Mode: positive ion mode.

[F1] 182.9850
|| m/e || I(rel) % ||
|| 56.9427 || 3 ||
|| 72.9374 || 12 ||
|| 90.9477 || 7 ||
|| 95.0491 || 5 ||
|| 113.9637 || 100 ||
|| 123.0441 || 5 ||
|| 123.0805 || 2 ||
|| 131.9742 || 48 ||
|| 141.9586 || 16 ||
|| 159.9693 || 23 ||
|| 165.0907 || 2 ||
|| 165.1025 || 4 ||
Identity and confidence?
Likely inorganic or metal-containing ion. Eluted at 34 s.

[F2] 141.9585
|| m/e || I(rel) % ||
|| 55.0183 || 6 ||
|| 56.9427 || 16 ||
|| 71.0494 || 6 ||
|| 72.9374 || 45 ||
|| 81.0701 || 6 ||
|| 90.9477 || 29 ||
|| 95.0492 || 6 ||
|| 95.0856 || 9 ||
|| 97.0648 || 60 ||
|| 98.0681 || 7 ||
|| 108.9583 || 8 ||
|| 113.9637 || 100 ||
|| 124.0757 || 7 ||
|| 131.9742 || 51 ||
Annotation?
Reads as iron adduct ion (FeC3H4NO2+). Eluted at 34 s.

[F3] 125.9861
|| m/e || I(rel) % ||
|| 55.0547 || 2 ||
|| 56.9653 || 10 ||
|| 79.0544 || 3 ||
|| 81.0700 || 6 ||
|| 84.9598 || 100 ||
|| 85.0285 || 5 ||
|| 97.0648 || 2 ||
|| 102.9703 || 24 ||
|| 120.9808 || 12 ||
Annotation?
Reads as calcium adduct ion (CaC3H4NO2+). Eluted at 35 s.

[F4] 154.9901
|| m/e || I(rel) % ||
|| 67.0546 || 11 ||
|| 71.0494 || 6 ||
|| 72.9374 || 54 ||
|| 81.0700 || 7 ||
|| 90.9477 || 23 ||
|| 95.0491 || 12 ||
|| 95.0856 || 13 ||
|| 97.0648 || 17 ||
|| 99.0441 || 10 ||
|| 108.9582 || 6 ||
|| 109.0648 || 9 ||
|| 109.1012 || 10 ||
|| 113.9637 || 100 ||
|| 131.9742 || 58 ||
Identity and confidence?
Reads as iron adduct ion (FeC4H7N2O+). Eluted at 35 s.

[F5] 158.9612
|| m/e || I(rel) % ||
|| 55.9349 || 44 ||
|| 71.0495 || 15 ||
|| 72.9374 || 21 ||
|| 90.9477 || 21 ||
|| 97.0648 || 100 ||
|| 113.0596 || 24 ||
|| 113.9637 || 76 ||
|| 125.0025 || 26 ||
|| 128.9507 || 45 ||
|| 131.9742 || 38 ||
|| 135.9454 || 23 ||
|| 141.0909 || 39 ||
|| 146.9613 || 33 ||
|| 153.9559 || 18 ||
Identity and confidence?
Likely inorganic or metal-containing ion. Eluted at 35 s.

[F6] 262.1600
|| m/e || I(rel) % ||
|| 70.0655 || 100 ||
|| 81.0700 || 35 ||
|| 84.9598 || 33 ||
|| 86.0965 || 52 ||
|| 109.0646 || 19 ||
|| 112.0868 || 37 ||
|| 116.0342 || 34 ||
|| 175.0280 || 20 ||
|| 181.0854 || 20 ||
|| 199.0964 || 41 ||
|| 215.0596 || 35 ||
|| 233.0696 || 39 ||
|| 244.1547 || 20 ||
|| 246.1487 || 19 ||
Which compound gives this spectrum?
Small ions: 86.0965 C5H12N+, 81.0700 C6H9+, 70.0655 C4H8N+. Eluted at 36 s.

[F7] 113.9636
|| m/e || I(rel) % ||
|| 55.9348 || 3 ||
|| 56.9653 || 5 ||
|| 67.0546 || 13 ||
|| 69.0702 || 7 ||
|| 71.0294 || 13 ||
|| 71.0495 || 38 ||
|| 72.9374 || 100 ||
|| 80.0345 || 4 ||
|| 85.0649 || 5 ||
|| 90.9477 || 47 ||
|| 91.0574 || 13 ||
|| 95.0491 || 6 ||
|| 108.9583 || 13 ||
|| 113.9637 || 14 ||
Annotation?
Reads as iron adduct ion (FeC2H4NO+). Eluted at 36 s.

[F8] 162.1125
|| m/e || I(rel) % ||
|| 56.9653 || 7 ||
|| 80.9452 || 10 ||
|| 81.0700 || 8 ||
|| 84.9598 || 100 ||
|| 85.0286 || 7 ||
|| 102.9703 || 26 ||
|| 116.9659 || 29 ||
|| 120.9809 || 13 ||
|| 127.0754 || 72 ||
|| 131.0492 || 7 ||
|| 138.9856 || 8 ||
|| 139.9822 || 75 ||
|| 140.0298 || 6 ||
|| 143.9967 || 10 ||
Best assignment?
Ion C7H16NO3+, likely [M+NH4]+ of C7H12O3; structure open. Much of the strong signal is not assigned to this ion. Eluted at 37 s.

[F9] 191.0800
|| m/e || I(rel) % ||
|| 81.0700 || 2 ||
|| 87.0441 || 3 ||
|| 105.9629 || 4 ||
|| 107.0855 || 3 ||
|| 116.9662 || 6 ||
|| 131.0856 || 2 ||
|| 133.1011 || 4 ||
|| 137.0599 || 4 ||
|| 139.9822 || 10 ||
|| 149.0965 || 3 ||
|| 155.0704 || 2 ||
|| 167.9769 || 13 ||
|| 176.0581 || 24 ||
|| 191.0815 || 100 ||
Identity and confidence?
Ion C10H11N2O2+, likely [M+H]+ of C10H10N2O2; structure open. Eluted at 38 s.

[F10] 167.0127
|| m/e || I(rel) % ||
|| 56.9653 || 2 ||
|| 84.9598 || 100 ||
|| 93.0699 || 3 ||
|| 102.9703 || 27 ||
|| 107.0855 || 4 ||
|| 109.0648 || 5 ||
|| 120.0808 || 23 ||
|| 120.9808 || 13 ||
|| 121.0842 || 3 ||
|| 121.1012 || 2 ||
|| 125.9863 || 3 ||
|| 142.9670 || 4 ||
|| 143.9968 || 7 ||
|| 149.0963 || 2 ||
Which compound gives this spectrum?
Reads as calcium adduct ion (CaC5H7N2O2+). This scan alone may not settle the call. Eluted at 38 s.

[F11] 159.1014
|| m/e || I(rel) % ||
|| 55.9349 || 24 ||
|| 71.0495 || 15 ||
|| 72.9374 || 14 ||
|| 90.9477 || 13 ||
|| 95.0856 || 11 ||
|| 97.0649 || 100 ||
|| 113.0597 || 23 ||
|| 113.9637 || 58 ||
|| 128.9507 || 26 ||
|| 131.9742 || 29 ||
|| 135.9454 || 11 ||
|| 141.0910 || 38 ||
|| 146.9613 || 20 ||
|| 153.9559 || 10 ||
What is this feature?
Ion C8H15O3+, likely [M+H]+ of C8H14O3; structure open. Much of the strong signal is not assigned to this ion. Eluted at 38 s.

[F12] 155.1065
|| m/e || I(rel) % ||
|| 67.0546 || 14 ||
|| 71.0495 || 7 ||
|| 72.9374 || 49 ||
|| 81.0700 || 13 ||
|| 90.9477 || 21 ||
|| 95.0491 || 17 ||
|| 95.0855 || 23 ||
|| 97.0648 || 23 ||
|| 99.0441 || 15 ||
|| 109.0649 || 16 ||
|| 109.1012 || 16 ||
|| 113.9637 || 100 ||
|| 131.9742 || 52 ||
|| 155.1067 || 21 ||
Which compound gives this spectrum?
Ion C9H15O2+, likely [M+H]+ of C9H14O2; structure open. Much of the strong signal is not assigned to this ion. Eluted at 38 s.

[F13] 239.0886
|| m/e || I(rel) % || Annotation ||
|| 81.0699 || 3 || C6H9+ (loss of C4H7NaO5) ||
|| 87.0440 || 4 || C4H7O2+ (loss of C6H9NaO3) ||
|| 89.0598 || 81 || C4H9O2+ (loss of C6H7NaO3) ||
|| 95.0854 || 4 || C7H11+ (loss of C3H5NaO5) ||
|| 112.0757 || 6 ||  ||
|| 122.0599 || 5 ||  ||
|| 133.0860 || 30 ||  ||
|| 179.0701 || 6 || C10H11O3+ (loss of H5NaO2) ||
|| 181.0473 || 5 || C7H10NaO4+ (loss of C3H6O) ||
|| 189.0430 || 4 ||  ||
|| 215.0588 || 4 ||  ||
|| 221.0787 || 8 || C10H14NaO4+ (loss of H2O) ||
|| 221.1300 || 12 ||  ||
|| 239.0890 || 100 || C10H16NaO5+ (precursor) ||
What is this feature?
Ion C10H16NaO5+, likely [M+Na]+ of C10H16O5; structure open. Eluted at 39 s.

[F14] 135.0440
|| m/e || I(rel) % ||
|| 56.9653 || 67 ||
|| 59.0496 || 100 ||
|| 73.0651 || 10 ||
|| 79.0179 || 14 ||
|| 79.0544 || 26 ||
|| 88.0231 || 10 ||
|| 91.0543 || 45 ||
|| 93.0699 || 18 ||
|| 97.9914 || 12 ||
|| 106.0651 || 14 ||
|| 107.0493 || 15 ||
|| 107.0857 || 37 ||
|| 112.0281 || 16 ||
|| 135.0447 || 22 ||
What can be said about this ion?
Ion formula C8H7O2+; adduct and structure open. Eluted at 39 s.

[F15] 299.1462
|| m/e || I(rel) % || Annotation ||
|| 69.0702 || 2 || C5H9+ ||
|| 71.0858 || 3 || C5H11+ ||
|| 81.0702 || 4 || C6H9+ ||
|| 83.0855 || 3 || C6H11+ ||
|| 95.0854 || 6 || C7H11+ ||
|| 97.1012 || 4 || C7H13+ ||
|| 109.1013 || 3 || C8H13+ (loss of C5H11NaO6) ||
|| 167.0704 || 2 ||  ||
|| 170.0576 || 5 ||  ||
|| 187.0275 || 4 ||  ||
|| 234.1121 || 3 ||  ||
|| 263.1753 || 5 ||  ||
|| 281.1858 || 12 ||  ||
|| 299.1465 || 100 || C13H24NaO6+ (precursor) ||
Which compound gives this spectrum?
Ion C13H24NaO6+, likely [M+Na]+ of C13H24O6; structure open. This scan alone may not settle the call. Eluted at 39 s.

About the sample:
Organism or sample type: Homo sapiens
Instrument: Q Exactive
Study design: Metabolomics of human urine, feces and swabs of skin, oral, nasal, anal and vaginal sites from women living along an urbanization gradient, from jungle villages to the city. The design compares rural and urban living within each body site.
Method: C18 positive ESI, Q Exactive
Material: anal region
Extract: ethanol-water (9:1)
Clinical group: healthy
Dataset: Amerindians UrbanizationGradient
